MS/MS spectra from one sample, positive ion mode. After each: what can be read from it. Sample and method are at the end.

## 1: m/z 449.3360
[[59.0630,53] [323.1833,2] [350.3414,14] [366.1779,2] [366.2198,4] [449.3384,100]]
Best ion formula, uncertain: C29H46NaO2+. Another ion of the same compound would help confirm this. Observed at 292 s.

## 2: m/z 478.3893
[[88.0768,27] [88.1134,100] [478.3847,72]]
Tentative formulas, best first: C29H52NO4+ (score 0.77, explains 70%). If C29H52NO4+: fragments: 88.1134 C5H14N+, 88.0768 C4H10NO+. Observed at 293 s.

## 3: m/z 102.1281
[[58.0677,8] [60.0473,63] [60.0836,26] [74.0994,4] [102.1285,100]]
Best ion formula, uncertain: C6H16N+. Observed at 302 s.

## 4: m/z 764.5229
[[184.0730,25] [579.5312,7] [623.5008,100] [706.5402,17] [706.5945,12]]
Composition C43H75NO8P+; not identified further. Observed at 361 s.

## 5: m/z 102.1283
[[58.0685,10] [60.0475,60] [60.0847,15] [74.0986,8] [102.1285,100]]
Best ion formula, uncertain: C6H16N+. Observed at 434 s.

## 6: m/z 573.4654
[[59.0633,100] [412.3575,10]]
Best ion formula, uncertain: C35H66KO3+. Another ion of the same compound would help confirm this. Observed at 434 s.

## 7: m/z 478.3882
[[88.0774,35] [88.1136,100][C5H14N+] [478.3949,44][C29H52NO4+ (precursor)]]
Composition C29H52NO4+; not identified further. A better scan would help confirm this. (p = 0.94). Observed at 452 s.

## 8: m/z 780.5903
[[389.3058,36][C25H41O3+] [392.2926,17] [512.3120,3][C27H47NO6P+] [639.5692,9][C43H75O3+] [762.5799,1][C45H81NO6P+ (loss of H2O)] [780.5892,100][C45H83NO7P+ (precursor)]]
Tentatively the lipid PE O-40:5 (C45H82NO7P, [M+H]+). (p = 0.52). Observed at 459 s.

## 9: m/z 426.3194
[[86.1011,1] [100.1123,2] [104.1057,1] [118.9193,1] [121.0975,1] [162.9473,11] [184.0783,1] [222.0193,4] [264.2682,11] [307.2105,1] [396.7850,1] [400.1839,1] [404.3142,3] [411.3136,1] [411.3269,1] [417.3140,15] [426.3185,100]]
Neutral losses: C6H10O5 to 264.2682. Low-mass fragments fit 100.1123 C6H14N+. Observed at 460 s.

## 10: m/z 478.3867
[[88.0788,32] [88.0916,4] [88.1129,100][C5H14N+] [391.2922,5] [418.3356,17][C26H44NO3+ (loss of C3H8O)] [426.3205,10] [427.8109,12] [460.1667,12] [478.3878,66][C29H52NO4+ (precursor)]]
Best ion formula, uncertain: C29H52NO4+. A better scan would help confirm this. (p = 0.85). Observed at 469 s.

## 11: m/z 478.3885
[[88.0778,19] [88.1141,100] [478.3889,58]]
Best ion formula, uncertain: C29H52NO4+. A better scan would help confirm this. Much of the strong signal is not assigned to this ion. Observed at 486 s.

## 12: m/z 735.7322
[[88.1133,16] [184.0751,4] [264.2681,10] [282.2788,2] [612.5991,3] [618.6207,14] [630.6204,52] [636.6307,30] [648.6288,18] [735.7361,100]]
Low-mass fragments fit 88.1133 C5H14N+. Tentative formulas, best first: C47H95N2O3+ (score 0.11, explains 66%). Observed at 508 s.

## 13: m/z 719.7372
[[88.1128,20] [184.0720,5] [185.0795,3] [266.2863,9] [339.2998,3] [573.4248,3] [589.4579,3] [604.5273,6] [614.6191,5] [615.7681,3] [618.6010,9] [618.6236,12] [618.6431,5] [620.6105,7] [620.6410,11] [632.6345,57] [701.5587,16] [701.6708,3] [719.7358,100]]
Low-mass fragments fit 88.1128 C5H14N+. Tentative formulas, best first: C47H95N2O2+ (score 0.23, explains 49%). Observed at 515 s.

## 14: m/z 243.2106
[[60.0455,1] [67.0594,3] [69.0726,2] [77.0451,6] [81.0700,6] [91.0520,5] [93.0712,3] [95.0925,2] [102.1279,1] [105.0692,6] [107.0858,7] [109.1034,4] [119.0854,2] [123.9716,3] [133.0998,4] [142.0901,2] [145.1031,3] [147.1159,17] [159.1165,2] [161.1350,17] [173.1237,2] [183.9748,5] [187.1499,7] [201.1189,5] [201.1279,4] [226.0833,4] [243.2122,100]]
Best ion formula, uncertain: C18H27+. Observed at 654 s.

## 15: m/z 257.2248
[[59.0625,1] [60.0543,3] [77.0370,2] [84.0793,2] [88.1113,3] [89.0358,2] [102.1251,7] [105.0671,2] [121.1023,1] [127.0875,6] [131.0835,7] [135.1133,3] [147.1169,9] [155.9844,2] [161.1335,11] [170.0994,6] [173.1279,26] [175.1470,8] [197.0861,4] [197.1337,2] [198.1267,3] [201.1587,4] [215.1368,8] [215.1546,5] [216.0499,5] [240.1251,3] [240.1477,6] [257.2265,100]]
Composition C19H29+; not identified further. A better scan would help confirm this. Observed at 654 s.

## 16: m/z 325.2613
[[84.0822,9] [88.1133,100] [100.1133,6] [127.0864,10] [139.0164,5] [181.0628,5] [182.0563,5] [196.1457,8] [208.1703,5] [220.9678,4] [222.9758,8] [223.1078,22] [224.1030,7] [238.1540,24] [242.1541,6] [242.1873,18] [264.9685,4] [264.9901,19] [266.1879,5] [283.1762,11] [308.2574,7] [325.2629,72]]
Low-mass fragments fit 100.1133 C6H14N+, 88.1133 C5H14N+, 84.0822 C5H10N+. Tentative formulas, best first: C17H33N4O2+ (score 0.12, explains 56%). Observed at 1040 s.

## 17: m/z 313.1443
[[91.0559,81] [149.0227,100][C8H5O3+] [205.0881,29][C12H13O3+] [214.1538,6] [313.1466,43][C19H21O4+ (precursor)]]
[M+H]+ of C19H20O4; probably Benzyl butyl phthalate, CCCCOC(=O)c1ccccc1C(=O)OCc1ccccc1 or a near isomer. A better scan would help confirm this. (p = 0.80). Observed at 1075 s.
Ranked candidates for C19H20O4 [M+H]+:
  Benzyl butyl phthalate, CCCCOC(=O)c1ccccc1C(=O)OCc1ccccc1 80%
  other 20%

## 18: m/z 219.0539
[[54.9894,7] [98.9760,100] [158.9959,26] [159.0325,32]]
Neutral losses: C2H4O2 to 159.0325. Tentative formulas, best first: C8H12ClN2O3+ (score 0.10, explains 67%). Observed at 1080 s.

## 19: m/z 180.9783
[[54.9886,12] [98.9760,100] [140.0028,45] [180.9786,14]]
Likely inorganic or metal-containing ion. (p = 0.80). Observed at 1087 s.

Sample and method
Sample origin: Homo sapiens
Run details: material: plasma; method: reversed-phase LC-MS, positive mode, QTOF; clinical group: healthy control; treatment: peak exercise
Study: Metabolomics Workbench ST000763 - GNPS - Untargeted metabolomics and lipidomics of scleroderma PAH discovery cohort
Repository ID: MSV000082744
